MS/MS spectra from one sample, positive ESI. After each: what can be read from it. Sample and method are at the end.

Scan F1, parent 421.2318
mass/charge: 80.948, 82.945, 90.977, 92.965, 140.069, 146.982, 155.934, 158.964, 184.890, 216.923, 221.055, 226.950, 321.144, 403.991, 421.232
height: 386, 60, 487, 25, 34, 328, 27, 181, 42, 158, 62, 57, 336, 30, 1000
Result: The ion is C18H39NaO7P+. RT = 318 s

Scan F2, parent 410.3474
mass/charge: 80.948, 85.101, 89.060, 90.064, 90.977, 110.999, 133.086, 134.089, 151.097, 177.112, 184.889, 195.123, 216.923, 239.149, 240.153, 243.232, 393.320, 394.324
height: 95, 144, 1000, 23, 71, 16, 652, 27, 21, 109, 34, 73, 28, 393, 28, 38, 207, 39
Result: [M+NH4]+ of C21H44O6; a weak lead is 2-[2-[2-[2-(2-undecoxyethoxy)ethoxy]ethoxy]ethoxy]ethanol, CCCCCCCCCCCOCCOCCOCCOCCOCCO or something close to it. RT = 322 s.
Annotated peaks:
  m/z 85.101 C6H13+
  m/z 195.123 C8H19O5+
  m/z 239.149 C10H23O6+
  m/z 393.320 C21H45O6+ (loss of NH3)
Possible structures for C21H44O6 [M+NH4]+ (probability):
  2-[2-[2-[2-(2-undecoxyethoxy)ethoxy]ethoxy]ethoxy]ethanol, CCCCCCCCCCCOCCOCCOCCOCCOCCO, p=38%
  CC(C)CCCCCCCCOCCOCCOCCOCCOCCO, p=5%
  other, p=57%

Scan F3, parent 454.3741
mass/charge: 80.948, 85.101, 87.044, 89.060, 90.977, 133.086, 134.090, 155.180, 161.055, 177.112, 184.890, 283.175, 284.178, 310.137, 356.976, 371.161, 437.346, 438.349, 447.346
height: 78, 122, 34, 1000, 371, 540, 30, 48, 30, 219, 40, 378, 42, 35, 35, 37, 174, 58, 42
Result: [M+NH4]+ of C23H48O7; a weak lead is CCCCCCCCCCCOCCOCCOCCOCCOCCOCCO or something close to it. RT = 322 s.
Annotated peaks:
  m/z 85.101 C6H13+
  m/z 89.060 C4H9O2+
  m/z 133.086 C6H13O3+
  m/z 155.180 C11H23+
  m/z 177.112 C8H17O4+
  m/z 283.175 C12H27O7+
  m/z 437.346 C23H49O7+ (loss of NH3)
Possible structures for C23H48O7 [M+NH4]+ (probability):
  CCCCCCCCCCCOCCOCCOCCOCCOCCOCCO, p=37%
  other, p=63%

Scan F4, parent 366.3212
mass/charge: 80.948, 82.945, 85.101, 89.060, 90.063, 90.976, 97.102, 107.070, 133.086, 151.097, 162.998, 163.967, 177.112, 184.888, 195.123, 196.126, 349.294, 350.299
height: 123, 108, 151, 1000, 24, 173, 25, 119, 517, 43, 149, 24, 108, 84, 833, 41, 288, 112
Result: [M+NH4]+ of C19H40O5; a weak lead is 2-[2-[2-(2-undecoxyethoxy)ethoxy]ethoxy]ethanol, CCCCCCCCCCCOCCOCCOCCOCCO or something close to it. RT = 323 s.
Annotated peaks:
  m/z 85.101 C6H13+
  m/z 107.070 C4H11O3+
  m/z 151.097 C6H15O4+
  m/z 195.123 C8H19O5+
  m/z 349.294 C19H41O5+ (loss of NH3)
Possible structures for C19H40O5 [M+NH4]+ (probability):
  2-[2-[2-(2-undecoxyethoxy)ethoxy]ethoxy]ethanol, CCCCCCCCCCCOCCOCCOCCOCCO, p=31%
  other, p=69%

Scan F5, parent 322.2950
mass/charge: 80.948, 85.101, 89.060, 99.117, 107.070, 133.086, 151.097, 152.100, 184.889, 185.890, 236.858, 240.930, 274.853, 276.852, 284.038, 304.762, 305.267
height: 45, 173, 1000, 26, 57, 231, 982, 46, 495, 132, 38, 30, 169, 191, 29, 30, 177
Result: [M+NH4]+ of C17H36O4; a weak lead is 2-[2-(2-undecoxyethoxy)ethoxy]ethanol, CCCCCCCCCCCOCCOCCOCCO or something close to it. RT = 323 s.
Annotated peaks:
  m/z 85.101 C6H13+
  m/z 107.070 C4H11O3+
  m/z 151.097 C6H15O4+
  m/z 305.267 C17H37O4+ (loss of NH3)
Possible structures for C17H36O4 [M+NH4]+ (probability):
  2-[2-(2-undecoxyethoxy)ethoxy]ethanol, CCCCCCCCCCCOCCOCCOCCO, p=39%
  2-[2-[2-(9-methyldecoxy)ethoxy]ethoxy]ethanol, CC(C)CCCCCCCCOCCOCCOCCO, p=7%
  other, p=54%

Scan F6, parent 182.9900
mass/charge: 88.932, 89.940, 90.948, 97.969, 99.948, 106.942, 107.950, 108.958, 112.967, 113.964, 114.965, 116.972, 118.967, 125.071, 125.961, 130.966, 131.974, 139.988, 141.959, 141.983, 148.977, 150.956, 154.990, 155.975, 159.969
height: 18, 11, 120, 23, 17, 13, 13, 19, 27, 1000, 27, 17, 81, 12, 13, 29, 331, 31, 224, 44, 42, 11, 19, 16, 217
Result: Reads as inorganic or metal-containing ion. RT = 323 s

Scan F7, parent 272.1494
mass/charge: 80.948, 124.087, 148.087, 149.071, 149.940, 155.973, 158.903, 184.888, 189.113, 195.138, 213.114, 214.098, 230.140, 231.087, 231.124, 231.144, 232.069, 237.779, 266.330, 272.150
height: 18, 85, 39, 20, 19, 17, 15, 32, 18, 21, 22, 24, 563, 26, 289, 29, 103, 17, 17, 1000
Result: Best ion formula, uncertain: C14H18N5O+. Another ion of the same compound would help confirm this. RT = 324 s.
Annotated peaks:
  m/z 124.087 C6H10N3+
  m/z 148.087 C8H10N3+
  m/z 214.098 C12H12N3O+ (loss of C2H6N2)
  m/z 230.140 C12H16N5+ (loss of C2H2O)
  m/z 231.124 C12H15N4O+ (loss of C2H3N)
  m/z 272.150 C14H18N5O+ (precursor)

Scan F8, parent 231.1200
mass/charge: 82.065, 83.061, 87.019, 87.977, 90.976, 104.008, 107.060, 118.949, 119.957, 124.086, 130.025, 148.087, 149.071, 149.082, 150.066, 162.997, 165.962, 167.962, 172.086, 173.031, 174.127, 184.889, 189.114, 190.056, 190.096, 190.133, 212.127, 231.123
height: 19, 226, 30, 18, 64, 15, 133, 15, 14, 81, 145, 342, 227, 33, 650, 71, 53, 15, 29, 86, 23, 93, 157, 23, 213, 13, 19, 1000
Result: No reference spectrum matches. Formula: undetermined. RT = 324 s

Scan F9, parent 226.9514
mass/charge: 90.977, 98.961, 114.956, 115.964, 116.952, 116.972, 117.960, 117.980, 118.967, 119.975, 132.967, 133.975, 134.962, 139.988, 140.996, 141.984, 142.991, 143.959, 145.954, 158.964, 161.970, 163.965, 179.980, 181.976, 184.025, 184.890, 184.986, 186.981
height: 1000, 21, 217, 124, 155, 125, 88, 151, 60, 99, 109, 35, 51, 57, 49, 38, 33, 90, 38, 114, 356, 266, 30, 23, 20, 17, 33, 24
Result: Reads as inorganic or metal-containing ion. RT = 325 s

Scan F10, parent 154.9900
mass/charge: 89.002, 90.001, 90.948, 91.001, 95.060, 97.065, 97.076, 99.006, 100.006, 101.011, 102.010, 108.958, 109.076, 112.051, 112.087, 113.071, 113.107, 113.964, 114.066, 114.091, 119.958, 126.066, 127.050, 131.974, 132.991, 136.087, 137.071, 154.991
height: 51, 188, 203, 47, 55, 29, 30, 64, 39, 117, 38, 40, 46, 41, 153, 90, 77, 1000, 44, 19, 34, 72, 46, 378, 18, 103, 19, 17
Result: Likely iron adduct ion: FeC4H7N2O+. A better scan would help confirm this. RT = 328 s

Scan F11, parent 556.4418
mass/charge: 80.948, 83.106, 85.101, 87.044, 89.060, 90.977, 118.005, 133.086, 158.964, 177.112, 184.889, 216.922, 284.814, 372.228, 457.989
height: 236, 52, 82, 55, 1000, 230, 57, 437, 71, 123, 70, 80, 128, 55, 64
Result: Likely Octaethylene glycol monododecyl ether, CCCCCCCCCCCCOCCOCCOCCOCCOCCOCCOCCOCCO or a close isomer (C28H58O9, [M+NH4]+). A better scan would help confirm this. RT = 329 s.
Annotated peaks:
  m/z 85.101 C6H13+
  m/z 87.044 C4H7O2+
  m/z 89.060 C4H9O2+
  m/z 133.086 C6H13O3+
  m/z 177.112 C8H17O4+
Possible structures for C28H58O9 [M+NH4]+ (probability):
  Octaethylene glycol monododecyl ether, CCCCCCCCCCCCOCCOCCOCCOCCOCCOCCOCCOCCO, p=72%
  other, p=28%

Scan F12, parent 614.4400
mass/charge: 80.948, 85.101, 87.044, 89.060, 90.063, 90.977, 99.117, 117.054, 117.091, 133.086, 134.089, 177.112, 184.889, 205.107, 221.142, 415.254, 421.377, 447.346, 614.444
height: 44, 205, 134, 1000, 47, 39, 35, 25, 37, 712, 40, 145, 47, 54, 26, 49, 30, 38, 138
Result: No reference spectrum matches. Formula: undetermined. RT = 329 s

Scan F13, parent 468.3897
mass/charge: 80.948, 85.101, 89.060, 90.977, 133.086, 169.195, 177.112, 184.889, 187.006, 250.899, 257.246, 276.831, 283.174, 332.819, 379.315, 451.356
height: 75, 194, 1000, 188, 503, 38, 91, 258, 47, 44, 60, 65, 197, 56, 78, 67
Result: Ion C24H54NO7+, likely [M+NH4]+ of C24H50O7; structure open. RT = 329 s.
Annotated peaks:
  m/z 85.101 C6H13+
  m/z 257.246 C16H33O2+
  m/z 283.174 C12H27O7+
Possible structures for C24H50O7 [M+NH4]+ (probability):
  Hexaethylene glycol monododecyl ether, CCCCCCCCCCCCOCCOCCOCCOCCOCCOCCO, p=14%
  CCCCCCCCCCC(C)OCCOCCOCCOCCOCCOCCO (in silico), p=10%
  CC(C)CC(C)CC(CC(C)C)OCCOCCOCCOCCOCCOCCO, p=5%
  other, p=71%

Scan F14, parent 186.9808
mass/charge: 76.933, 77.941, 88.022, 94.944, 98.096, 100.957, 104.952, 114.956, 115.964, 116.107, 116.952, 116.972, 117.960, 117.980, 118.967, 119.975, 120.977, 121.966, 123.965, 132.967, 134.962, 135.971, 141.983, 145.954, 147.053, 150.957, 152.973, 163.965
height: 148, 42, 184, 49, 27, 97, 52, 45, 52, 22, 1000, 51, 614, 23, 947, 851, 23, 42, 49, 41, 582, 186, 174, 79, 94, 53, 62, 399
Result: Reads as inorganic or metal-containing ion. RT = 330 s

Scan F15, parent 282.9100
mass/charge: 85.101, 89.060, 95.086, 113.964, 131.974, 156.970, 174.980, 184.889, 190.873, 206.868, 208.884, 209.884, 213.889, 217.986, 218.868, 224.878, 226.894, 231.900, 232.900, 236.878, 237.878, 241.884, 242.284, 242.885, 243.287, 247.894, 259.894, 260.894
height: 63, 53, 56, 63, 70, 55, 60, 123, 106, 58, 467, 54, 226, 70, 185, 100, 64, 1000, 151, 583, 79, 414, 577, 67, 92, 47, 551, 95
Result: Reads as inorganic or metal-containing ion. RT = 331 s

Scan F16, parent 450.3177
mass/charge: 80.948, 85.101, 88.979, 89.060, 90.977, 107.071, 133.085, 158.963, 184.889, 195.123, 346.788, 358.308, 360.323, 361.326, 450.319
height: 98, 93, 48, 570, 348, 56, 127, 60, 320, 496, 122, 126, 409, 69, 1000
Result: Ion C24H45NNaO5+, likely [M+Na]+ of C24H45NO5; structure open. RT = 331 s.
Annotated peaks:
  m/z 85.101 C6H13+
  m/z 107.071 C4H11O3+
  m/z 195.123 C8H19O5+
  m/z 358.308 C22H41NNaO+ (loss of C2H4O4)
  m/z 360.323 C22H43NNaO+ (loss of C2H2O4)
  m/z 450.319 C24H45NNaO5+ (precursor)
Possible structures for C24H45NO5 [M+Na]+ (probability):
  2-(icosanoylamino)butanedioic acid, CCCCCCCCCCCCCCCCCCCC(=O)NC(CC(=O)O)C(=O)O (in silico), p=15%
  other, p=85%

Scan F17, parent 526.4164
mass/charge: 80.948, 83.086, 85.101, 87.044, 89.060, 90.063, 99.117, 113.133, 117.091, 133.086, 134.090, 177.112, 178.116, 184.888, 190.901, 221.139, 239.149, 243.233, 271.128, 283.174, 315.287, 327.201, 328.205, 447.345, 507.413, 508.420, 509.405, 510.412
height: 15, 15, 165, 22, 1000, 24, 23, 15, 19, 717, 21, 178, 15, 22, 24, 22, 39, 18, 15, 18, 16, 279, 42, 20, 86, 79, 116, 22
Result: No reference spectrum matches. Formula: undetermined. RT = 332 s

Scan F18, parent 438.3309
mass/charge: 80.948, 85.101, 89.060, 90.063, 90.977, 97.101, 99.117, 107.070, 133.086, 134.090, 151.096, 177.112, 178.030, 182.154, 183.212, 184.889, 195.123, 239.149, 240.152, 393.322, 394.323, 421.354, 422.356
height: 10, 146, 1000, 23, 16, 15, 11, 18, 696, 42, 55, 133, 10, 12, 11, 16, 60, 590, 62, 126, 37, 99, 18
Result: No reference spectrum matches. Formula: undetermined. RT = 333 s

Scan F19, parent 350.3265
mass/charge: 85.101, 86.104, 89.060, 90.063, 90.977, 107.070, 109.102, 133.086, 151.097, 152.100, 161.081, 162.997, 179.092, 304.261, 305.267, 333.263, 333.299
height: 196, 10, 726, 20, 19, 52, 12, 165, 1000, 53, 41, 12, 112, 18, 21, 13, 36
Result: [M+NH4]+ of C19H40O4; a weak lead is 2-[2-(2-tridecoxyethoxy)ethoxy]ethanol, CCCCCCCCCCCCCOCCOCCOCCO or something close to it. RT = 333 s.
Annotated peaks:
  m/z 85.101 C6H13+
  m/z 107.070 C4H11O3+
  m/z 151.097 C6H15O4+
Possible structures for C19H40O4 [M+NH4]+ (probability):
  2-[2-(2-tridecoxyethoxy)ethoxy]ethanol, CCCCCCCCCCCCCOCCOCCOCCO, p=31%
  2-[2-(2-tridecan-2-yloxyethoxy)ethoxy]ethanol, CCCCCCCCCCCC(C)OCCOCCOCCO, p=9%
  other, p=60%

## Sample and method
Mass spectrometer: Q Exactive
This injection: run type: blank
Study: ONR MouseStudy
MassIVE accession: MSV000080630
